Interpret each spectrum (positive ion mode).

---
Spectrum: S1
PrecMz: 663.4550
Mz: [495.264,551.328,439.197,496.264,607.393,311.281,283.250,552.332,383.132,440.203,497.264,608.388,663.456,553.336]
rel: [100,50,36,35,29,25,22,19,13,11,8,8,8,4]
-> Likely Tris(2,4-di-tert-butylphenyl)phosphate, CC(C)(C)c1ccc(OP(=O)(Oc2ccc(C(C)(C)C)cc2C(C)(C)C)Oc2ccc(C(C)(C)C)cc2C(C)(C)C)c(C(C)(C)C)c1 (C42H63O4P, [M+H]+). Elutes at 430 s.

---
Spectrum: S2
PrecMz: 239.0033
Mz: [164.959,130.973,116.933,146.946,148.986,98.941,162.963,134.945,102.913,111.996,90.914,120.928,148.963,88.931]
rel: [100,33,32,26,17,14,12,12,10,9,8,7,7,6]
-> Reads as inorganic or metal-containing ion. Elutes at 587 s.

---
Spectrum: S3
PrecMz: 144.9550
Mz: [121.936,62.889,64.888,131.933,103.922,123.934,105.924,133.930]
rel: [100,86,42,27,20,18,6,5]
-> Reads as inorganic or metal-containing ion. Elutes at 554 s.

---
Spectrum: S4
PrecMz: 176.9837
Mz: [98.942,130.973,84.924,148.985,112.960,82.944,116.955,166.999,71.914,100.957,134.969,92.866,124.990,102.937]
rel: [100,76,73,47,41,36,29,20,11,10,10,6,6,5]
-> Reads as inorganic or metal-containing ion. Elutes at 571 s.

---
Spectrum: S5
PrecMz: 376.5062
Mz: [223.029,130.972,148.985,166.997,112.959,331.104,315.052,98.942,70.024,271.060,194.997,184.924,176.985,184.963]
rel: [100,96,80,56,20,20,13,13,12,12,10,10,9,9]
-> Reads as inorganic or metal-containing ion. This scan alone may not settle the call. Elutes at 574 s.

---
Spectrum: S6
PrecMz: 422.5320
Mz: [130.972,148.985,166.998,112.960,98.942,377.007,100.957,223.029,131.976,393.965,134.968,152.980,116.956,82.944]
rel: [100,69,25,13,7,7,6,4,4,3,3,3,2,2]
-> Reads as inorganic or metal-containing ion. Elutes at 583 s.

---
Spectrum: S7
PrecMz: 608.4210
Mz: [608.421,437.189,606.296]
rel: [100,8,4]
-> Tentative composition C31H64NO6P2+. This scan alone may not settle the call. Elutes at 474 s.

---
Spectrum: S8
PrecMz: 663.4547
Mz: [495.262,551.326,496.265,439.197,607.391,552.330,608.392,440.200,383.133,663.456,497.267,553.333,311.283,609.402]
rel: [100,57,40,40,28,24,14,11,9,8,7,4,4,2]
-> Composition C42H64O4P+; not identified further. This scan alone may not settle the call. Elutes at 503 s.

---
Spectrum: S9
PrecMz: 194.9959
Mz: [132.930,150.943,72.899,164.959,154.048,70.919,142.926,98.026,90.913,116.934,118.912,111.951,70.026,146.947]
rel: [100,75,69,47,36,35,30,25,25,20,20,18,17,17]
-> Reads as inorganic or metal-containing ion. Elutes at 574 s.

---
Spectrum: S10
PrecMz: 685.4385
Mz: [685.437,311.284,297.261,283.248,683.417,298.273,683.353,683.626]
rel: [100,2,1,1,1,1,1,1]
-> Tentative composition C42H63NaO4P+. This ion alone may not settle the call. Elutes at 495 s.

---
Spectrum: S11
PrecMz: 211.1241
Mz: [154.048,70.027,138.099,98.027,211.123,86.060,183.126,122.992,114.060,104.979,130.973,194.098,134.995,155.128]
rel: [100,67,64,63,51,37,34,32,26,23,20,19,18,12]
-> Neutral losses: NH3 to 194.098. No formula scored well. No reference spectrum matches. Elutes at 584 s.

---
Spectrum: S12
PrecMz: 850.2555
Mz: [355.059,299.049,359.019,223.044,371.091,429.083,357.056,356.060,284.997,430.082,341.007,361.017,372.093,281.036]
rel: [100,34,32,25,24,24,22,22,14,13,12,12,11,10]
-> Tentative composition C42H44NO18+. This ion alone may not settle the call. Elutes at 458 s.
Assigned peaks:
281.036 C5H13O13+
284.997 C6H7NO12+•
371.091 C23H15O5+
429.083 C24H15NO7+•
430.082 C13H20NO15+

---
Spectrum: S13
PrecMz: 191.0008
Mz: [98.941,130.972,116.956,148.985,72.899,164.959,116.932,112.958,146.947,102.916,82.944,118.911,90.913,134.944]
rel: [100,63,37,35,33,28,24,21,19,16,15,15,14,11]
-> Reads as inorganic or metal-containing ion. Elutes at 574 s.

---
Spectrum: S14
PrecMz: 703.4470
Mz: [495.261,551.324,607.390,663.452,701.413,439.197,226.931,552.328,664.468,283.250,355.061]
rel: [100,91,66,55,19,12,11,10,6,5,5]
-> Tentative composition C42H65NaO5P+. Elutes at 512 s.

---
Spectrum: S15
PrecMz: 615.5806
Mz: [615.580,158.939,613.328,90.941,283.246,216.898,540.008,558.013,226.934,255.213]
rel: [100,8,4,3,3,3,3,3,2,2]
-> Reads as inorganic or metal-containing ion. This scan alone may not settle the call. Elutes at 542 s.

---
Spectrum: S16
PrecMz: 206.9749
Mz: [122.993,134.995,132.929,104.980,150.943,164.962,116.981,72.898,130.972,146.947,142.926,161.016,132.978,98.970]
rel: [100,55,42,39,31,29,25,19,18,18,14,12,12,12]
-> Reads as inorganic or metal-containing ion. Elutes at 601 s.

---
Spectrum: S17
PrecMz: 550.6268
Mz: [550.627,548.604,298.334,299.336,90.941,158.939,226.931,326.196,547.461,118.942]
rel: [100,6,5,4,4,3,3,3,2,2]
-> Reads as inorganic or metal-containing ion. Elutes at 542 s.

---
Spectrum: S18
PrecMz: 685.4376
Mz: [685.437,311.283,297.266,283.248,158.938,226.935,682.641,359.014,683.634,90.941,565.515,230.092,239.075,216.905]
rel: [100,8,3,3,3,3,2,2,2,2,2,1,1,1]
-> Tentative composition C42H63NaO4P+. This ion alone may not settle the call. Elutes at 536 s.

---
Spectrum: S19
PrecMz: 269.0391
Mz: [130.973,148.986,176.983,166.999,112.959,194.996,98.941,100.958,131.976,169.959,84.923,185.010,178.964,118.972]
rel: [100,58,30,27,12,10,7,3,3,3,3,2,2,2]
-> Reads as inorganic or metal-containing ion. Elutes at 579 s.

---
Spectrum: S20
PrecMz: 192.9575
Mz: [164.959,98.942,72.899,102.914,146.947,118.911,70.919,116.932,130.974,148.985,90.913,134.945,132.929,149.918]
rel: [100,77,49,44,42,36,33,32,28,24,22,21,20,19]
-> Reads as inorganic or metal-containing ion. Elutes at 570 s.

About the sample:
Sample origin: Staphylococcus sp.
Instrument: impact HD
Preparation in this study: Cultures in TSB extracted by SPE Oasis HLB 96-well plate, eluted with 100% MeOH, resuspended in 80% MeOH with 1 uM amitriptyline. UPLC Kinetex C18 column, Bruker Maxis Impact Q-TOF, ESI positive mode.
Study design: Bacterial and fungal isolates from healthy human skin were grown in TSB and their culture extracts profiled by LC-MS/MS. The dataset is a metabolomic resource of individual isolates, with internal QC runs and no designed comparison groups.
Sample metadata: medium: TSB; material: culture extract of skin isolate; setting: human skin isolate; extract: SPE HLB, 100% MeOH elution
Dataset: Human Skin Microbiome Isolates
